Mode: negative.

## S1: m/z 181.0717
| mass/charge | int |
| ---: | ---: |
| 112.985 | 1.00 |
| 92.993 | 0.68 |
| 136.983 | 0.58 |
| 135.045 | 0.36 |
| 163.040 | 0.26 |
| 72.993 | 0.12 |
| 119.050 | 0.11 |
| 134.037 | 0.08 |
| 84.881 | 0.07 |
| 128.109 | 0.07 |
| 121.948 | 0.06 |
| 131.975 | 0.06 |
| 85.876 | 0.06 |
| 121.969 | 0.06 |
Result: Tentative composition C6H13O6-. Much of the strong signal is not assigned to this ion. The spectrum may be mixed. Retention 5.7 min. CE 35.

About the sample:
Organism: Homo sapiens
MS platform: Thermo Fusion Tribrid Orbitrap
Treatment: after FMT-AID
Material: colon biopsy
Clinical group: ulcerative colitis
Sample: sample source: Biopsy; factor: Post-FMT; chromatography: Reversed phase; ACQUITY UPLC CSH C18 (100 x 1 mm, 1.7 um)
Project: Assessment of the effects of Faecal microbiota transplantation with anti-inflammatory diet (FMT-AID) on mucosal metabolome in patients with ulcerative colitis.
